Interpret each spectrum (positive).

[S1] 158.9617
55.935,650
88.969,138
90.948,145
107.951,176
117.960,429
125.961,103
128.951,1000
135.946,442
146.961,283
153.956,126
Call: Likely inorganic or metal-containing ion. (p = 0.80). RT 111 s.

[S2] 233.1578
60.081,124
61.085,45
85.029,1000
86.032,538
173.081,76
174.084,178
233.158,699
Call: Composition C11H22NO4+; not identified further. Likely class: Fatty Acyls. The selected precursor is its M+1 isotope peak. (p = 0.98). RT 69 s.

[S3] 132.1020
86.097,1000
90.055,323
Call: Tentatively Leucine, CC(C)CC(N)C(=O)O or a related isomer (C6H13NO2, [M+H]+). Likely class: Carboxylic acids and derivatives. (p = 0.55). RT 52 s.
Possible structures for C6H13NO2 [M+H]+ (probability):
  Leucine, CC(C)CC(N)C(=O)O 55%
  Isoleucine, CCC(C)C(N)C(=O)O 6%
  not listed 39%
Peak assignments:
  86.097 = C5H12N+ (loss of CH2O2)
  90.055 = C3H8NO2+ (loss of C3H6)

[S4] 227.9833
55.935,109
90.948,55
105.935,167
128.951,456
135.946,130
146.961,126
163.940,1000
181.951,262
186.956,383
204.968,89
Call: Likely inorganic or metal-containing ion. (p = 0.80). RT 109 s.

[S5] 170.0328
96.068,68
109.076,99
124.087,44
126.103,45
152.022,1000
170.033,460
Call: [M+K]+ of C4H9N3O2, probably Creatine, CN(CC(=O)O)C(=N)N. This ion alone may not settle the call. (p = 0.81). RT 38 s.
Peak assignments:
  152.022 = C4H7KN3O+ (loss of H2O)
  170.033 = C4H9KN3O2+ precursor

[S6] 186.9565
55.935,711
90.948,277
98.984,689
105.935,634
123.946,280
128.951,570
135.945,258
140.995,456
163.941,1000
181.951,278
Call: Likely inorganic or metal-containing ion. (p = 0.80). RT 114 s.

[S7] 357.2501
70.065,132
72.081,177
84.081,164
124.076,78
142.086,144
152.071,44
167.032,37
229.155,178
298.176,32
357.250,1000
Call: Candidate ion formulas, none certain: C17H33N4O4+ (89% of fragment height). Precursor loses C3H9N to 298.176. Fragments with one fitting formula: 152.071 C8H10NO2+, 142.086 C7H12NO2+, 124.076 C7H10NO+, 84.081 C5H10N+, 72.081 C4H10N+, 70.065 C4H8N+. RT 39 s.

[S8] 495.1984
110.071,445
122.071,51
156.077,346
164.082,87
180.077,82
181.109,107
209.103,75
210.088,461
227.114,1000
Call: Fragments with one fitting formula: 156.077 C6H10N3O2+, 122.071 C6H8N3+, 110.071 C5H8N3+. RT 42 s.

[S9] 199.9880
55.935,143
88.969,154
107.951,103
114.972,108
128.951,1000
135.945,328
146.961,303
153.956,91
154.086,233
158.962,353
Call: Likely inorganic or metal-containing ion. (p = 0.80). RT 84 s.

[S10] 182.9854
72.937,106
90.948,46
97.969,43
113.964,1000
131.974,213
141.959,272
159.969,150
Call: Likely inorganic or metal-containing ion. (p = 0.80). RT 75 s.

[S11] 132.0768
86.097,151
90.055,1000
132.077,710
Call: [M+H]+ of C4H9N3O2, probably Creatine, CN(CC(=O)O)C(=N)N. Likely class: Carboxylic acids and derivatives. (p = 0.89). RT 66 s.
Possible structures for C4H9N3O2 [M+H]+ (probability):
  Creatine, CN(CC(=O)O)C(=N)N 89%
  not listed 11%
Peak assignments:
  90.055 = C3H8NO2+ (loss of CH2N2)
  132.077 = C4H10N3O2+ precursor

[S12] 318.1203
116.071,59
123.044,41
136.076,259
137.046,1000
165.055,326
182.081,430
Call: Candidate ion formulas, none certain: C14H16N5O4+ (100% of fragment height). The first would be C14H15N5O4 as [M+H]+. If C14H16N5O4+: peaks explained: 182.081 C9H12NO3+, 165.055 C9H9O3+, 137.046 C5H5N4O+, 136.076 C8H10NO+, 123.044 C7H7O2+, 116.071 C5H10NO2+. RT 54 s.

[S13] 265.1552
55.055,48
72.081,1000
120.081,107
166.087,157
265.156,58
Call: [M+H]+ of C14H20N2O3; probably Valylphenylalanine, CC(C)C(N)C(=O)NC(Cc1ccccc1)C(=O)O or a near isomer. Likely class: Carboxylic acids and derivatives. (p = 0.77). RT 116 s.
Possible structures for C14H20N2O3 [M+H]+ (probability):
  Valylphenylalanine, CC(C)C(N)C(=O)NC(Cc1ccccc1)C(=O)O 77%
  not listed 23%
Peak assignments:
  55.055 = C4H7+
  72.081 = C4H10N+
  120.081 = C8H10N+
  166.087 = C9H12NO2+ (loss of C5H9NO)
  265.156 = C14H21N2O3+ precursor

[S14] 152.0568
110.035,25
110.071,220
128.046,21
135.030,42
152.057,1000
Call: Composition C5H6N5O+; not identified further. RT 60 s.

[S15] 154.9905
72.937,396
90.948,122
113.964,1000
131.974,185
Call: Likely inorganic or metal-containing ion. (p = 0.80). RT 133 s.

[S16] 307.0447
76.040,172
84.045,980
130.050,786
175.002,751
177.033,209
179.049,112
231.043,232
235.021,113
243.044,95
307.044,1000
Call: Precursor loses C5H8O4 to 175.002. Fragments with one fitting formula: 130.050 C5H8NO3+, 84.045 C4H6NO+, 76.040 C2H6NO2+. RT 57 s.

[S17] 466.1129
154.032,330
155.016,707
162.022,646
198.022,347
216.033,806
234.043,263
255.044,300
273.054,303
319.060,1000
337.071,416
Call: Ion C16H24N3O11S+, likely [M+H]+ of C16H23N3O11S; structure open. Likely class: Carboxylic acids and derivatives. (p = 0.86). RT 65 s.
Peak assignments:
  154.032 = C7H8NOS+
  155.016 = C7H7O2S+
  162.022 = C5H8NO3S+
  198.022 = C8H8NO3S+
  216.033 = C8H10NO4S+
  234.043 = C8H12NO5S+
  255.044 = C10H11N2O4S+
  273.054 = C10H13N2O5S+
  319.060 = C11H15N2O7S+
  337.071 = C11H17N2O8S+

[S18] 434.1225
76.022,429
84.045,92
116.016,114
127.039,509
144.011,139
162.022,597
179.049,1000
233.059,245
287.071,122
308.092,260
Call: Ion C16H24N3O9S+, likely [M+H]+ of C16H23N3O9S; structure open. (p = 0.87). RT 73 s.
Peak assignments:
  76.022 = C2H6NS+
  84.045 = C4H6NO+
  116.016 = C4H6NOS+
  127.039 = C6H7O3+
  144.011 = C5H6NO2S+
  162.022 = C5H8NO3S+
  287.071 = C11H15N2O5S+
  308.092 = C10H18N3O6S+

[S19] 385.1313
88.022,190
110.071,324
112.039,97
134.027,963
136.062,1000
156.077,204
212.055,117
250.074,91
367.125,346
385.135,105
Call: Fragments with one fitting formula: 156.077 C6H10N3O2+, 136.062 C5H6N5+, 112.039 C5H6NO2+, 110.071 C5H8N3+. RT 51 s.

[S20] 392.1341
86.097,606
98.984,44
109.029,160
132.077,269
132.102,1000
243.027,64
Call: Fragments with one fitting formula: 132.102 C6H14NO2+, 109.029 C6H5O2+, 86.097 C5H12N+. RT 48 s.

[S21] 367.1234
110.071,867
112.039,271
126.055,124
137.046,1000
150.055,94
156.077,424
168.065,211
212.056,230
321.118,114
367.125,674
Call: Precursor loses CH2O2 to 321.118. Fragments with one fitting formula: 168.065 C8H10NO3+, 156.077 C6H10N3O2+, 137.046 C5H5N4O+, 126.055 C6H8NO2+, 112.039 C5H6NO2+, 110.071 C5H8N3+. RT 53 s.

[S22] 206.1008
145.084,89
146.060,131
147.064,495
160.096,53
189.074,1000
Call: Likely magnesium adduct ion: MgC8H17NO2Na+. (p = 0.74). RT 96 s.

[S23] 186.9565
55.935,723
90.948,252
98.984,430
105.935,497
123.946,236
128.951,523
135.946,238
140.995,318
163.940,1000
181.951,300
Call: Likely inorganic or metal-containing ion. (p = 0.80). RT 139 s.

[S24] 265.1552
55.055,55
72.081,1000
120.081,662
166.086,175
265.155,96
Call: [M+H]+ of C14H20N2O3; probably Valylphenylalanine, CC(C)C(N)C(=O)NC(Cc1ccccc1)C(=O)O or a near isomer. Likely class: Carboxylic acids and derivatives. (p = 0.77). RT 91 s.
Possible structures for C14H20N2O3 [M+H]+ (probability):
  Valylphenylalanine, CC(C)C(N)C(=O)NC(Cc1ccccc1)C(=O)O 77%
  not listed 23%
Peak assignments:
  55.055 = C4H7+
  72.081 = C4H10N+
  120.081 = C8H10N+
  166.086 = C9H12NO2+ (loss of C5H9NO)
  265.155 = C14H21N2O3+ precursor

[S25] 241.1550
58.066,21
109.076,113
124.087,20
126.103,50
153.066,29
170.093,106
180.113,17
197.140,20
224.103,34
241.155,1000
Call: Ion formula probably C12H21N2O3+. This ion alone may not settle the call. RT 57 s.

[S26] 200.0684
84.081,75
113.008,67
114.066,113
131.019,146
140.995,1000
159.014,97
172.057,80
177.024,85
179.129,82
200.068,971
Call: Ion C7H15KNO3+, likely [M+K]+ of C7H15NO3; structure open. This ion alone may not settle the call. (p = 0.85). RT 38 s.
Peak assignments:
  84.081 = C5H10N+
  140.995 = C4H6KO3+ (loss of C3H9N)
  200.068 = C7H15KNO3+ precursor

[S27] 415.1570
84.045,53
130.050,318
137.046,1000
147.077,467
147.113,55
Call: Candidate ion formulas, none certain: C15H23N6O8+ (100% of fragment height). Fragments with one fitting formula: 147.113 C6H15N2O2+, 147.077 C5H11N2O3+, 137.046 C5H5N4O+, 130.050 C5H8NO3+, 84.045 C4H6NO+. RT 60 s.

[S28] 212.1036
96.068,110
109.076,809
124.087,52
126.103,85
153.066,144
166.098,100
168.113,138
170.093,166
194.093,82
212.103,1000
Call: [M+H]+ of C9H13N3O3; probably N-Acetyl-3-methylhistidine, CC(=O)NC(Cc1cncn1C)C(=O)O or a near isomer. Likely class: Carboxylic acids and derivatives. (p = 0.71). RT 58 s.
Possible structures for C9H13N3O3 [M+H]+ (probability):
  N-Acetyl-3-methylhistidine, CC(=O)NC(Cc1cncn1C)C(=O)O 49%
  N-Acetyl-1-methyl-histidine, CC(=O)NC(Cc1cn(C)cn1)C(=O)O 7%
  not listed 44%
Peak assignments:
  109.076 = C6H9N2+
  124.087 = C6H10N3+ (loss of C3H4O3)
  126.103 = C6H12N3+ (loss of C3H2O3)
  153.066 = C7H9N2O2+ (loss of C2H5NO)
  166.098 = C8H12N3O+ (loss of CH2O2)
  168.113 = C8H14N3O+ (loss of CO2)
  170.093 = C7H12N3O2+ (loss of C2H2O)
  194.093 = C9H12N3O2+ (loss of H2O)
  212.103 = C9H14N3O3+ precursor

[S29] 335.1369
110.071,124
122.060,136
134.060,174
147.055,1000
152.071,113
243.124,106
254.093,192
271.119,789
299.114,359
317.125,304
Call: Ion C15H19N4O5+, likely [M+H]+ of C15H18N4O5; structure open. (p = 0.74). RT 68 s.
Possible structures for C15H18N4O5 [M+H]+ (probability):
  O=Cc1ccc(CO)n1CCC(=O)NC(Cc1cnc[nH]1)C(=O)O (in silico) 12%
  Cc1ncc(CC(=O)NC(Cc2cnc[nH]2)C(=O)O)c(CO)c1O (in silico) 5%
  not listed 83%
Peak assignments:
  110.071 = C5H8N3+
  122.060 = C7H8NO+
  134.060 = C8H8NO+
  147.055 = C8H7N2O+
  152.071 = C8H10NO2+
  243.124 = C13H15N4O+ (loss of C2H4O4)
  254.093 = C14H12N3O2+ (loss of CH7NO3)
  271.119 = C14H15N4O2+ (loss of CH2O2 + H2O)
  299.114 = C15H15N4O3+ (loss of 2 H2O)
  317.125 = C15H17N4O4+ (loss of H2O)

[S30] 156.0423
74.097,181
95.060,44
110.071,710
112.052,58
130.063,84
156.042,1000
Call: No annotation. RT 38 s.

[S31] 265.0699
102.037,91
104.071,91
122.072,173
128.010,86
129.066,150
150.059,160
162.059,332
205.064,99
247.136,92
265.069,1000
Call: Composition C9H14KN4O3+; not identified further. This ion alone may not settle the call. RT 44 s.

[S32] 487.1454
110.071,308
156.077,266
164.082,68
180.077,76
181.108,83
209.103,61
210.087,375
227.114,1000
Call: Fragments with one fitting formula: 156.077 C6H10N3O2+, 110.071 C5H8N3+. RT 46 s.

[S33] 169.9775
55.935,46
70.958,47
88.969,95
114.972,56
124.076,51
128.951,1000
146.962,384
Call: Likely inorganic or metal-containing ion. (p = 0.80). RT 93 s.

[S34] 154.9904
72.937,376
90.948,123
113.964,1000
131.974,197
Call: Likely inorganic or metal-containing ion. (p = 0.80). RT 87 s.

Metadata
Acquired on: Q Exactive
Study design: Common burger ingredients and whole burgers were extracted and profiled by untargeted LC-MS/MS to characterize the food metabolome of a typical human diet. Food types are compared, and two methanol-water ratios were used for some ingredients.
Run details: material: Beef; extract: methanol-water 1:1; method: reverse phase C18, positive ESI, Q Exactive
Study: Burger ingredients common human diet
